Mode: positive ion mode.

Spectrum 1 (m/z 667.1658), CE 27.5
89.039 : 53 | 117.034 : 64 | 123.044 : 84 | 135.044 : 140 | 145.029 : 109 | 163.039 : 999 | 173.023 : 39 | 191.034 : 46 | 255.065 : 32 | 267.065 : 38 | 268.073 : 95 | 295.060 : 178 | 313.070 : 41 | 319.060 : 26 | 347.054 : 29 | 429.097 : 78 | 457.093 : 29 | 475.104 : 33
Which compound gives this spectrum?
C33H31O15+; most likely C33H30O15 as [M+H]+. No structure assigned. Estimated probability 0.85.
Fragment ions: 89.039: C7H5+ | 117.034: C8H5O+ | 123.044: C7H7O2+ | 135.044: C8H7O2+ | 145.029: C9H5O2+ | 163.039: C9H7O3+ | 191.034: C10H7O4+

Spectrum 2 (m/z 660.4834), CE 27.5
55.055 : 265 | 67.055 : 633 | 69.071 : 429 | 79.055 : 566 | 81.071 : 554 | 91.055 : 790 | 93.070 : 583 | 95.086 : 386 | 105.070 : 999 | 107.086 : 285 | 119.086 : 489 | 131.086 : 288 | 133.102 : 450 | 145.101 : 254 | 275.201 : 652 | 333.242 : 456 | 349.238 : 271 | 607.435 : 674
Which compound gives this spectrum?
Ion formula probably C39H66NO7+. Estimated probability 0.69.
Fragment ions: 55.055: C4H7+ | 67.055: C5H7+ | 69.071: C5H9+ | 79.055: C6H7+ | 81.071: C6H9+ | 91.055: C7H7+ | 93.070: C7H9+ | 95.086: C7H11+ | 105.070: C8H9+ | 107.086: C8H11+ | 119.086: C9H11+ | 131.086: C10H11+ | 133.102: C10H13+ | 145.101: C11H13+ | 275.201: C18H27O2+ | 349.238: C21H33O4+

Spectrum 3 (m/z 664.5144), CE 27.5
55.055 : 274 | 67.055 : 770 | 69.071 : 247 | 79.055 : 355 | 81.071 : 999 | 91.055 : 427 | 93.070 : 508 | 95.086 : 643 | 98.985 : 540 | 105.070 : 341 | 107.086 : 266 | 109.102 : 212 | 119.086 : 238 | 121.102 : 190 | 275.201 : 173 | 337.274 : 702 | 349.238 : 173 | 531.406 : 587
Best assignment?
Ion formula probably C39H70NO7+.
Fragment ions: 55.055: C4H7+ | 67.055: C5H7+ | 69.071: C5H9+ | 79.055: C6H7+ | 81.071: C6H9+ | 91.055: C7H7+ | 93.070: C7H9+ | 95.086: C7H11+ | 105.070: C8H9+ | 107.086: C8H11+ | 109.102: C8H13+ | 119.086: C9H11+ | 121.102: C9H13+ | 275.201: C18H27O2+ | 337.274: C21H37O3+ | 349.238: C21H33O4+ | 531.406: C33H55O5+ (C6H15NO2 lost)

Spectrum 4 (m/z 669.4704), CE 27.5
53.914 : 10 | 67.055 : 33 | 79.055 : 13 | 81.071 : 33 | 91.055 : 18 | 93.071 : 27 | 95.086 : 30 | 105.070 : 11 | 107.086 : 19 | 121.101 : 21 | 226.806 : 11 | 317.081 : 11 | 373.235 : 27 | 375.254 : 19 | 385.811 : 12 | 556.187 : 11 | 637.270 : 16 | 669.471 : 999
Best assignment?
Ion formula probably C39H66NaO7+. The call may need more than this one scan. Estimated probability 0.51.
Fragment ions: 67.055: C5H7+ | 79.055: C6H7+ | 81.071: C6H9+ | 91.055: C7H7+ | 93.071: C7H9+ | 95.086: C7H11+ | 105.070: C8H9+ | 107.086: C8H11+ | 121.101: C9H13+ | 375.254: C23H35O4+ | 669.471: C39H66NaO7+ (precursor)

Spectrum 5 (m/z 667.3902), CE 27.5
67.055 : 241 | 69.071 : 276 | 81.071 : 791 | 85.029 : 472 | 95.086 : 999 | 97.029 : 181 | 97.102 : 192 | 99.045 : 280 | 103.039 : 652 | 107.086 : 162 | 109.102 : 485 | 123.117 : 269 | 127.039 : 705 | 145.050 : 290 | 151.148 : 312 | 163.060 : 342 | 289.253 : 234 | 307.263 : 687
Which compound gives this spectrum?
Ion formula probably C32H59O14+. Estimated probability 0.59.
Fragment ions: 67.055: C5H7+ | 69.071: C5H9+ | 81.071: C6H9+ | 85.029: C4H5O2+ | 95.086: C7H11+ | 97.029: C5H5O2+ | 97.102: C7H13+ | 99.045: C5H7O2+ | 103.039: C4H7O3+ | 107.086: C8H11+ | 109.102: C8H13+ | 123.117: C9H15+ | 127.039: C6H7O3+ | 145.050: C6H9O4+ | 151.148: C11H19+ | 163.060: C6H11O5+

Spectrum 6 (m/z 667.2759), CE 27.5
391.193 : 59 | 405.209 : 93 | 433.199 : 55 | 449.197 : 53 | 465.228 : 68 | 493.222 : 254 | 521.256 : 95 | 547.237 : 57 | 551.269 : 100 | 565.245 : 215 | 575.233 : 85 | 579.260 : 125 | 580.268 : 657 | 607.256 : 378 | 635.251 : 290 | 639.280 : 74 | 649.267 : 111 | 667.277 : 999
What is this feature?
C37H39N4O8+; most likely C37H38N4O8 as [M+H]+. No structure assigned. Estimated probability 0.74.
Fragment ions: 405.209: C27H25N4+ | 433.199: C22H29N2O7+ | 465.228: C28H33O6+ | 493.222: C27H31N3O6+• | 547.237: C33H31N4O4+ (C4H8O4 lost) | 575.233: C36H33NO6+• | 607.256: C35H35N4O6+ (C2H4O2 lost) | 635.251: C36H35N4O7+ (CH4O lost) | 649.267: C37H37N4O7+ (H2O lost) | 667.277: C37H39N4O8+ (precursor)

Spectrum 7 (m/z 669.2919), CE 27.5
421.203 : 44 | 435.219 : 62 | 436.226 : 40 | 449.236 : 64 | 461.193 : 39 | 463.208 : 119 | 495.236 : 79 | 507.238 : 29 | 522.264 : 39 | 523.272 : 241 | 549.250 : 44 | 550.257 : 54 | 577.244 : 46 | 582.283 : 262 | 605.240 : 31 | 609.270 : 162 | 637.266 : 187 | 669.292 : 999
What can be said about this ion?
C37H41N4O8+; most likely C37H40N4O8 as [M+H]+. No structure assigned.

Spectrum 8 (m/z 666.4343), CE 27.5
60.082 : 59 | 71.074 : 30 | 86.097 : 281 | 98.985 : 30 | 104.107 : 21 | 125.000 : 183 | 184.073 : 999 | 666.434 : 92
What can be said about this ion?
Tentatively the lipid PC 25:1;O2 (C33H64NO10P, [M+H]+). Estimated probability 0.70.
Fragment ions: 60.082: C3H10N+ | 86.097: C5H12N+ | 125.000: C2H6O4P+ | 184.073: C5H15NO4P+ | 666.434: C33H65NO10P+ (precursor)

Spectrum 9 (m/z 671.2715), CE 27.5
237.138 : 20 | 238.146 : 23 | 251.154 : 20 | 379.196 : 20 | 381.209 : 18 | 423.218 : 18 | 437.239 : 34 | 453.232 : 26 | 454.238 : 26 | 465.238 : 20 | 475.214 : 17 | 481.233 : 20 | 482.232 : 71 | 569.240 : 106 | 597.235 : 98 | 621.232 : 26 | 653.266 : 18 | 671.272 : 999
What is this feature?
Not annotated.

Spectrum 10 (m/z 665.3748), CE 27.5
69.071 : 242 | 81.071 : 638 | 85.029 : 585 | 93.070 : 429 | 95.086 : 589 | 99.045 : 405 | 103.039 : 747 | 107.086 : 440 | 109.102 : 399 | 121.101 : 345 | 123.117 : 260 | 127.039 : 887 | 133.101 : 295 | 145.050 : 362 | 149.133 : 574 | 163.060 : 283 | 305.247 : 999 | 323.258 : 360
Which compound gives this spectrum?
Composition C32H57O14+; not identified further. Estimated probability 0.97.
Fragment ions: 69.071: C5H9+ | 81.071: C6H9+ | 85.029: C4H5O2+ | 93.070: C7H9+ | 95.086: C7H11+ | 99.045: C5H7O2+ | 103.039: C4H7O3+ | 107.086: C8H11+ | 109.102: C8H13+ | 121.101: C9H13+ | 123.117: C9H15+ | 127.039: C6H7O3+ | 133.101: C10H13+ | 145.050: C6H9O4+ | 149.133: C11H17+ | 163.060: C6H11O5+

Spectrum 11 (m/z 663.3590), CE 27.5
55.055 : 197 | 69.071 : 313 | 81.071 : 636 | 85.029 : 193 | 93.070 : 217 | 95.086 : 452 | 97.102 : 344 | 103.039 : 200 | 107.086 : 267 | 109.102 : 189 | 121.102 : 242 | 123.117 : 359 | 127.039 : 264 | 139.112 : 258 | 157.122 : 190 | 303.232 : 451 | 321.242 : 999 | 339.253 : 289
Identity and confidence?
Composition C32H55O14+; not identified further. Estimated probability 0.96.
Fragment ions: 55.055: C4H7+ | 69.071: C5H9+ | 81.071: C6H9+ | 85.029: C4H5O2+ | 93.070: C7H9+ | 95.086: C7H11+ | 97.102: C7H13+ | 103.039: C4H7O3+ | 107.086: C8H11+ | 109.102: C8H13+ | 121.102: C9H13+ | 123.117: C9H15+ | 127.039: C6H7O3+ | 139.112: C9H15O+ | 157.122: C9H17O2+ | 303.232: C20H31O2+ | 339.253: C20H35O4+

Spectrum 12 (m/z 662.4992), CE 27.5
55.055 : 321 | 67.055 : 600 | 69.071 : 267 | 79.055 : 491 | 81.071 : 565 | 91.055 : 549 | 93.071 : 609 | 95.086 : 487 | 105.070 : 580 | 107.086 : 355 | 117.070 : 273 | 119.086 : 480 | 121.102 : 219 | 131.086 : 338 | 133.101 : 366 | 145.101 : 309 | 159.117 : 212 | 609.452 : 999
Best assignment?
Ion formula probably C39H68NO7+. Estimated probability 0.59.
Fragment ions: 55.055: C4H7+ | 67.055: C5H7+ | 69.071: C5H9+ | 79.055: C6H7+ | 81.071: C6H9+ | 91.055: C7H7+ | 93.071: C7H9+ | 95.086: C7H11+ | 105.070: C8H9+ | 107.086: C8H11+ | 117.070: C9H9+ | 119.086: C9H11+ | 121.102: C9H13+ | 131.086: C10H11+ | 133.101: C10H13+ | 145.101: C11H13+ | 159.117: C12H15+ | 609.452: C39H61O5+ (2 H2O + NH3 lost)

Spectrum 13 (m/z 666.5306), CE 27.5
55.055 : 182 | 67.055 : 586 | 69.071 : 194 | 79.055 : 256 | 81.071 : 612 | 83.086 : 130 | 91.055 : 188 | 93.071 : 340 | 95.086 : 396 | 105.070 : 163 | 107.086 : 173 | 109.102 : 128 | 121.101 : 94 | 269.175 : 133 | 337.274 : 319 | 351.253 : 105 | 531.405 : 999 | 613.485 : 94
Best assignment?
Small ions: 121.101 C9H13+, 109.102 C8H13+, 107.086 C8H11+, 105.070 C8H9+, 95.086 C7H11+, 93.071 C7H9+, 91.055 C7H7+, 83.086 C6H11+, 81.071 C6H9+, 79.055 C6H7+. Possible markers: 91.055 (benzyl or tropylium).

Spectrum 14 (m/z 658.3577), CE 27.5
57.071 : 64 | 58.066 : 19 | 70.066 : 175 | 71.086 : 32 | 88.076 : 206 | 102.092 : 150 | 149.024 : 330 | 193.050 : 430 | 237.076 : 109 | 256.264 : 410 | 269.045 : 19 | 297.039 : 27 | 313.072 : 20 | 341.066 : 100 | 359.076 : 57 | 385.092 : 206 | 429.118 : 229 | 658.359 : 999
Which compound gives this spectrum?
Small ions: 149.024 C8H5O3+, 102.092 C5H12NO+, 88.076 C4H10NO+, 71.086 C5H11+. Possible markers: 149.024 (phthalate).

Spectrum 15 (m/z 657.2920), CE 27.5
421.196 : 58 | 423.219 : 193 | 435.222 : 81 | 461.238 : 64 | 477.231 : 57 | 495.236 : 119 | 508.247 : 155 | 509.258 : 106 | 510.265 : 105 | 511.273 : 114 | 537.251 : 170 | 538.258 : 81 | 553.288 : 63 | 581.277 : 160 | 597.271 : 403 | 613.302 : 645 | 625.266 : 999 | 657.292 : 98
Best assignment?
C36H41N4O8+; most likely C36H40N4O8 as [M+H]+. No structure assigned. Class: Tetrapyrroles and derivatives. Estimated probability 0.90.
Fragment ions: 421.196: C33H25+ | 477.231: C30H29N4O2+ (C6H12O6 lost) | 510.265: C33H36NO4+ (C3H5N3O4 lost) | 538.258: C29H36N3O7+ (C7H5NO lost) | 581.277: C34H37N4O5+ (C2H4O3 lost) | 597.271: C34H37N4O6+ (C2H4O2 lost) | 613.302: C35H41N4O6+ (CO2 lost) | 657.292: C36H41N4O8+ (precursor)

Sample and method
Organism listed for the study: Canna indica
MS platform: Q Exactive
Title: Reference metabolome of Canna indica, several tissues, redundant spectra removed
